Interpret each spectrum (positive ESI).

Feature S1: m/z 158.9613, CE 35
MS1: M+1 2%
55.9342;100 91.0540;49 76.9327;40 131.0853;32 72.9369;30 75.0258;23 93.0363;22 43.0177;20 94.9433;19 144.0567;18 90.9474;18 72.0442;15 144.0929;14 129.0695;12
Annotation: Likely iron adduct ion: FeC3H5NO3+. Estimated probability 0.97. tR 12.2 min.

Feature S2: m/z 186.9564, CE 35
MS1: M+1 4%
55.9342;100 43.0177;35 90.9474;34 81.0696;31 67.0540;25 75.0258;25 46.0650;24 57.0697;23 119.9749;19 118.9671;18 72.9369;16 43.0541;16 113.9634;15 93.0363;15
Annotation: Likely iron adduct ion: FeC4H5NO4+. Estimated probability 0.92. tR 12.0 min.

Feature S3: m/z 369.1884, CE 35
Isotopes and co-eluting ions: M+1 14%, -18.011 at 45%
123.0413;100(C5H8NaO2+) 181.0834;98(C8H14NaO3+) 183.0625;60(C7H12NaO4+) 209.0779;53(C9H14NaO4+) 123.0803;46(C8H11O+) 179.1043;44(C9H16NaO2+) 237.1092;36(C11H18NaO4+) 197.0784;33(C8H14NaO4+) 177.0884;32(C9H14NaO2+) 109.1010;30(C8H13+) 161.1323;29(C12H17+) 121.1010;28(C9H13+) 223.0941;27(C10H16NaO4+) 81.0696;25(C6H9+)
Annotation: Best ion formula, uncertain: C17H30NaO7+. Estimated probability 0.72. tR 12.4 min.

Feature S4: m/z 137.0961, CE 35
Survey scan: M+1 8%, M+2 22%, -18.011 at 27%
43.0177;100(C2H3O+) 67.0540;77(C5H7+) 81.0696;74(C6H9+) 95.0853;63(C7H11+) 137.0957;31(C9H13O+ (precursor)) 79.0540;29(C6H7+) 95.0489;23(C6H7O+) 41.0385;20(C3H5+) 122.0723;20(C8H10O+•) 43.0541;19(C3H7+) 55.0541;19(C4H7+) 92.0573;18 91.0540;16(C7H7+) 109.0645;16(C7H9O+)
Annotation: Likely formula C9H12O ([M+H]+, ion C9H13O+). Estimated probability 0.72. tR 12.0 min.

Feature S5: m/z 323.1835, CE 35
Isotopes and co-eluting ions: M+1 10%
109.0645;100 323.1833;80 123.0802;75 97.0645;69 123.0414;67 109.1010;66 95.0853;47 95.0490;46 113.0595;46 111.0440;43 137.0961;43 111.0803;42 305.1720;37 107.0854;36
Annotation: Precursor loses H2O to 305.1720. Fragments with one fitting formula: 137.0961 C9H13O+, 123.0802 C8H11O+, 113.0595 C6H9O2+, 111.0803 C7H11O+, 111.0440 C6H7O2+, 109.1010 C8H13+, 109.0645 C7H9O+, 107.0854 C8H11+, 97.0645 C6H9O+, 95.0853 C7H11+, 95.0490 C6H7O+. Tentative formulas, best first: C16H28NaO5+ 0.20. tR 11.8 min.

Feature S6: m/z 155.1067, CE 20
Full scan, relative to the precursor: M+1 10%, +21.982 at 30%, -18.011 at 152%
113.9634;100 95.0853;73(C7H11+) 43.0177;71(C2H3O+) 109.1009;69(C8H13+) 72.9369;37 97.0645;31(C6H9O+) 137.0958;24(C9H13O+) 57.0333;21(C3H5O+) 90.9474;16 109.0645;15(C7H9O+) 155.1063;14(C9H15O2+ (precursor)) 67.0540;13(C5H7+) 81.0696;13(C6H9+) 131.9739;10
Annotation: Likely formula C9H14O2 ([M+H]+, ion C9H15O2+). Estimated probability 0.85. tR 12.1 min.

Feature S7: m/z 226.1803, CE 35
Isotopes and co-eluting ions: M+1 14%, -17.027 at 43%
117.9794;100 55.0541;64(C4H7+) 81.0697;56(C6H9+) 83.0853;55(C6H11+) 95.0853;46(C7H11+) 99.9689;37 116.9716;36 69.0697;36(C5H9+) 97.1010;34(C7H13+) 93.0696;32(C7H9+) 107.0853;31(C8H11+) 67.0540;23(C5H7+) 57.0697;23(C4H9+) 121.1010;21(C9H13+)
Annotation: Composition C13H24NO2+; not identified further. Estimated probability 1.00. tR 12.3 min.

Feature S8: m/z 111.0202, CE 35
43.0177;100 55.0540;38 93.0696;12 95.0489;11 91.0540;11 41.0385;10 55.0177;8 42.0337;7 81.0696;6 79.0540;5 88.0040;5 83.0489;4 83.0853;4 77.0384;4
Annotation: Fragments with one fitting formula: 55.0177 C3H3O+, 43.0177 C2H3O+. tR 12.3 min.

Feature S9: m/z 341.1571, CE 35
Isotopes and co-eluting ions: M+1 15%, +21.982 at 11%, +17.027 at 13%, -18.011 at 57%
209.0780;100(C9H14NaO4+) 123.0413;87(C5H8NaO2+) 183.0627;71(C7H12NaO4+) 123.0802;58(C8H11O+) 97.0647;57(C6H9O+) 193.0836;41(C9H14NaO3+) 189.0049;38 115.0752;36(C6H11O2+) 181.0834;30(C8H14NaO3+) 169.0851;30(C9H13O3+) 111.0439;29(C6H7O2+) 95.0853;29(C7H11+) 109.0647;28(C7H9O+) 113.0594;26(C6H9O2+)
Annotation: Likely formula C15H26O7 ([M+Na]+, ion C15H26NaO7+). A better scan would help confirm this. Estimated probability 0.74. tR 11.6 min.

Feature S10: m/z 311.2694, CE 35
100.1118;100(C6H14N+) 83.0852;9(C6H11+) 293.2586;8(C18H33N2O+) 166.1586;7(C11H20N+) 212.1640;4(C12H22NO2+) 55.0540;4(C4H7+) 194.1535;4(C12H20NO+) 95.0852;4 311.2688;3(C18H35N2O2+ (precursor)) 123.0800;3 107.0852;3 109.1008;2 98.0962;2
Annotation: [M+H]+ of C18H34N2O2; best candidate, uncertain: 1,8-diazacycloicosane-9,20-dione, O=C1CCCCCCCCCCC(=O)NCCCCCCN1. Estimated probability 0.53. The spectrum may be mixed. tR 12.1 min.
Chance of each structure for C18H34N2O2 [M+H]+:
  1,8-diazacycloicosane-9,20-dione, O=C1CCCCCCCCCCC(=O)NCCCCCCN1: 0.53
  none of these: 0.47

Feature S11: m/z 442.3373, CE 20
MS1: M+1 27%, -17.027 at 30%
117.0907;100(C6H13O2+) 59.0489;97(C3H7O+) 175.1327;54(C9H19O3+) 233.1747;27(C12H25O4+) 425.3108;20(C21H45O8+) 251.1854;13(C12H27O5+) 115.0751;10(C6H11O2+) 123.0414;8 255.1199;6 137.0571;6 181.0833;6 291.2168;5 57.0333;5(C3H5O+) 197.0782;4
Annotation: [M+NH4]+ of C21H44O8, probably PPG (7), CC(O)COC(C)COC(C)COC(C)COC(C)COC(C)COC(C)CO. Likely class: Organooxygen compounds. Estimated probability 0.84. tR 12.3 min.
Chance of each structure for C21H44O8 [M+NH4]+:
  PPG (7), CC(O)COC(C)COC(C)COC(C)COC(C)COC(C)COC(C)CO: 0.84
  CC(O)COCC(C)OCC(C)OCC(C)OCC(C)OCC(C)OCC(C)O: 0.03
  none of these: 0.13

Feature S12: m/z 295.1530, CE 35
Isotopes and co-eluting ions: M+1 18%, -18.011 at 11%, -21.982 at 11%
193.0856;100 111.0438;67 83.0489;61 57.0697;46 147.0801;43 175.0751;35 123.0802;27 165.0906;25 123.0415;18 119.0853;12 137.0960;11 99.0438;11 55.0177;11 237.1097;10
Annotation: Fragments with one fitting formula: 165.0906 C10H13O2+, 137.0960 C9H13O+, 123.0802 C8H11O+, 119.0853 C9H11+, 111.0438 C6H7O2+, 99.0438 C5H7O2+, 83.0489 C5H7O+, 57.0697 C4H9+, 55.0177 C3H3O+. tR 11.7 min.

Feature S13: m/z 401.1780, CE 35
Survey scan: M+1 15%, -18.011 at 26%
123.0413;100(C5H8NaO2+) 137.0570;62(C6H10NaO2+) 121.0620;34(C6H10NaO+) 197.0780;33(C8H14NaO4+) 211.0936;22(C9H16NaO4+) 97.0644;18(C6H9O+) 181.0831;17(C8H14NaO3+) 179.0676;13(C8H12NaO3+) 123.0799;12(C8H11O+) 195.0990;12(C9H16NaO3+) 165.0517;11(C7H10NaO3+) 119.0487;9(C8H7O+) 99.0439;9(C5H7O2+) 111.0438;8(C6H7O2+)
Annotation: Best ion formula, uncertain: C17H30NaO9+. Estimated probability 0.59. tR 12.4 min.

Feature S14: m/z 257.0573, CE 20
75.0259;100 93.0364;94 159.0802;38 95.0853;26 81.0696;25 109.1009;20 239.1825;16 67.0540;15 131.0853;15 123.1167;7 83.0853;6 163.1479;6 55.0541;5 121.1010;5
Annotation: Precursor loses H3PO4 to 159.0802. Fragments with one fitting formula: 131.0853 C10H11+, 121.1010 C9H13+, 109.1009 C8H13+, 95.0853 C7H11+, 83.0853 C6H11+, 81.0696 C6H9+, 67.0540 C5H7+, 55.0541 C4H7+. The spectrum may be mixed. tR 12.2 min.

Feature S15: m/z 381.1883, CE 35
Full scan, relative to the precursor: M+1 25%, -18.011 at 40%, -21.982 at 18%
209.0782;100(C9H14NaO4+) 179.1042;75(C9H16NaO2+) 223.0939;52(C10H16NaO4+) 123.0802;39(C8H11O+) 97.0646;33(C6H9O+) 123.0416;25(C5H8NaO2+) 195.0990;24(C9H16NaO3+) 237.1095;19(C11H18NaO4+) 109.0645;18(C7H9O+) 137.0956;15(C9H13O+) 107.0856;15(C8H11+) 113.0594;15(C6H9O2+) 177.0885;15(C9H14NaO2+) 111.0802;15(C7H11O+)
Annotation: Best ion formula, uncertain: C18H30NaO7+. This spectrum alone may not be enough to confirm it. Estimated probability 0.67. tR 12.3 min.

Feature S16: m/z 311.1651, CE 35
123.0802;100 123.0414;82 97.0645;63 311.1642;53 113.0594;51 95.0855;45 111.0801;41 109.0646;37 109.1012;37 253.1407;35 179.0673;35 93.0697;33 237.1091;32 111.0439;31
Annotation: Fragments with one fitting formula: 123.0802 C8H11O+, 113.0594 C6H9O2+, 111.0801 C7H11O+, 111.0439 C6H7O2+, 109.1012 C8H13+, 109.0646 C7H9O+, 97.0645 C6H9O+, 95.0855 C7H11+, 93.0697 C7H9+. The spectrum may be mixed. tR 11.7 min.

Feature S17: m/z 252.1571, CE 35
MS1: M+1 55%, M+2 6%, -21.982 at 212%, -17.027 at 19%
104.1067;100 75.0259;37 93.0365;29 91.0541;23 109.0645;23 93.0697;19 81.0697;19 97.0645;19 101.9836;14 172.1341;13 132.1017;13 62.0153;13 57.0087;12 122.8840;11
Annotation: Fragments with one fitting formula: 132.1017 C6H14NO2+, 104.1067 C5H14NO+, 97.0645 C6H9O+, 81.0697 C6H9+. Possible markers: 104.1067 (choline). tR 11.8 min.

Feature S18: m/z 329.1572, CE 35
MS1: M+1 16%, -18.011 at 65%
98.9839;100 123.0414;23(C5H8NaO2+) 183.0625;13(C7H12NaO4+) 181.0832;9(C8H14NaO3+) 197.0778;8(C8H14NaO4+) 255.1201;7(C11H20NaO5+) 123.0800;7(C8H11O+) 137.0569;6(C6H10NaO2+) 173.0779;6(C6H14NaO4+) 97.0644;5(C6H9O+) 125.0206;4(C4H6NaO3+) 165.0520;4 111.0437;4 138.0649;4
Annotation: Best ion formula, uncertain: C14H26NaO7+. This spectrum alone may not be enough to confirm it. Estimated probability 0.58. tR 12.2 min.

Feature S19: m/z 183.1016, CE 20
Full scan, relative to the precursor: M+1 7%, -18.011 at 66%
123.0801;100(C8H11O+) 113.9634;100 95.0853;58(C7H11+) 43.0177;34(C2H3O+) 118.9671;26 137.0957;21(C9H13O+) 141.9584;17 109.1010;15(C8H13+) 97.9686;13 81.0697;12(C6H9+) 125.0595;11(C7H9O2+) 109.0644;11(C7H9O+) 165.0908;9(C10H13O2+) 131.9738;9
Annotation: Likely formula C10H14O3 ([M+H]+, ion C10H15O3+). Estimated probability 0.77. tR 12.1 min.

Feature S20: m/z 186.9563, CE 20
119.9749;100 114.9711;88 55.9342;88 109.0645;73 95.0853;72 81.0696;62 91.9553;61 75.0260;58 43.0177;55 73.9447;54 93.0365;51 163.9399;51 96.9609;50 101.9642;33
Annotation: Likely iron adduct ion: FeC4H5NO4+. Estimated probability 0.86. tR 12.0 min.

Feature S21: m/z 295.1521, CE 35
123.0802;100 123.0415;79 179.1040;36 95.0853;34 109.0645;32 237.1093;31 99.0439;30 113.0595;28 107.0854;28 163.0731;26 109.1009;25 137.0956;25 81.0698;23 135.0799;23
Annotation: Fragments with one fitting formula: 137.0956 C9H13O+, 135.0799 C9H11O+, 123.0802 C8H11O+, 113.0595 C6H9O2+, 109.1009 C8H13+, 109.0645 C7H9O+, 107.0854 C8H11+, 99.0439 C5H7O2+, 95.0853 C7H11+, 81.0698 C6H9+. Tentative formulas, best first: C14H24NaO5+ 0.14. The spectrum may be mixed. tR 12.1 min.

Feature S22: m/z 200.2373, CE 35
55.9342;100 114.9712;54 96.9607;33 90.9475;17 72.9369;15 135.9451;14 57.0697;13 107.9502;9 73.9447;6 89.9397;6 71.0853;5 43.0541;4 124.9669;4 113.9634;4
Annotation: Likely inorganic or metal-containing ion. Estimated probability 0.80. tR 12.4 min.

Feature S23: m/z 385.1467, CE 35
213.0730;100(C8H14NaO5+) 195.0626;91(C8H12NaO4+) 299.1101;56(C12H20NaO7+) 281.0992;53(C12H18NaO6+) 123.0414;36(C5H8NaO2+) 183.0626;19(C7H12NaO4+) 155.1066;15(C9H15O2+) 137.0577;14(C6H10NaO2+) 255.1197;12(C11H20NaO5+) 97.0645;12(C6H9O+) 197.0781;12(C8H14NaO4+) 181.0833;12(C8H14NaO3+) 95.0853;11(C7H11+) 253.1416;10
Annotation: [M+Na]+ of C16H26O9, probably CC(O)CC(=O)OC(C)CC(=O)OC(C)CC(=O)OC(C)CC(=O)O. Estimated probability 0.73. The spectrum may be mixed. tR 11.7 min.
Chance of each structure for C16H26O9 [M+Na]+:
  CC(O)CC(=O)OC(C)CC(=O)OC(C)CC(=O)OC(C)CC(=O)O: 0.73
  none of these: 0.27

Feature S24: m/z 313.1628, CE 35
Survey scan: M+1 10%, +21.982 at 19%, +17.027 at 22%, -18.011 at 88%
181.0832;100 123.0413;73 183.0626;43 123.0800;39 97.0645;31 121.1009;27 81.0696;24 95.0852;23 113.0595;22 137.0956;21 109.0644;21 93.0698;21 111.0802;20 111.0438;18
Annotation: Fragments with one fitting formula: 137.0956 C9H13O+, 123.0800 C8H11O+, 121.1009 C9H13+, 113.0595 C6H9O2+, 111.0802 C7H11O+, 111.0438 C6H7O2+, 109.0644 C7H9O+, 97.0645 C6H9O+, 95.0852 C7H11+, 93.0698 C7H9+, 81.0696 C6H9+. tR 12.1 min.

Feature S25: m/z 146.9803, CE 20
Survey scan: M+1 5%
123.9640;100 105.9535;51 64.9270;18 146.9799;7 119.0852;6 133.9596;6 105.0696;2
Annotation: Likely inorganic or metal-containing ion. Estimated probability 0.80. tR 12.5 min.

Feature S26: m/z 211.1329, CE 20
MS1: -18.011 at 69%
128.9504;100 151.1115;70(C10H15O+) 43.0177;36(C2H3O+) 193.1221;33(C12H17O2+) 109.1009;32(C8H13+) 147.1164;31(C11H15+) 123.0801;30(C8H11O+) 107.0853;29(C8H11+) 95.0851;28(C7H11+) 109.0647;23(C7H9O+) 99.0438;23(C5H7O2+) 111.0802;21(C7H11O+) 83.0489;21(C5H7O+) 69.0696;18(C5H9+)
Annotation: Composition C12H19O3+; not identified further. Estimated probability 0.99. tR 12.1 min.

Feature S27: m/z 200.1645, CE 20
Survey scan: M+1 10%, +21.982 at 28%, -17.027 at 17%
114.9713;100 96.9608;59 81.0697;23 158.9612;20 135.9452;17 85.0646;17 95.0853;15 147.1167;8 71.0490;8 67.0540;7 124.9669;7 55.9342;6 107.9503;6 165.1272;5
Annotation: Best ion formula, uncertain: C11H22NO2+. This spectrum alone may not be enough to confirm it. Much of the strong signal is not assigned to this ion. tR 11.8 min.

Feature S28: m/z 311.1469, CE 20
311.1462;100(C14H24NaO6+ (precursor)) 123.0414;77(C5H8NaO2+) 123.0801;70(C8H11O+) 181.0834;59(C8H14NaO3+) 109.1010;48(C8H13+) 237.1093;47(C11H18NaO4+) 100.1118;41 97.0646;40(C6H9O+) 95.0853;36(C7H11+) 137.0570;35(C6H10NaO2+) 101.0595;29(C5H9O2+) 111.0803;29(C7H11O+) 137.0957;28(C9H13O+) 193.0834;27(C9H14NaO3+)
Annotation: Best ion formula, uncertain: C14H24NaO6+. Estimated probability 0.71. The spectrum may be mixed. tR 12.1 min.

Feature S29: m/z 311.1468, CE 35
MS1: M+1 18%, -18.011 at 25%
123.0802;100(C8H11O+) 123.0414;78(C5H8NaO2+) 97.0645;36(C6H9O+) 107.0854;34(C8H11+) 101.0594;33(C5H9O2+) 95.0852;31(C7H11+) 111.0802;31(C7H11O+) 109.0646;28(C7H9O+) 93.0697;27(C7H9+) 109.1009;24(C8H13+) 253.1413;22(C12H22NaO4+) 137.0959;21(C9H13O+) 81.0697;21(C6H9+) 121.1009;20(C9H13+)
Annotation: Best ion formula, uncertain: C14H24NaO6+. Estimated probability 0.50. tR 11.9 min.

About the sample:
Sample origin: Homo sapiens
MS platform: Thermo Orbitrap Fusion Lumos Tribrid
Material: CAR-T cells
Method: reversed-phase positive mode
Treatment: rapamycin (mTOR inhibitor)
Health: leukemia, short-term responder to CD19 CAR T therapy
Sample metadata: outcome: Short term responders
Project: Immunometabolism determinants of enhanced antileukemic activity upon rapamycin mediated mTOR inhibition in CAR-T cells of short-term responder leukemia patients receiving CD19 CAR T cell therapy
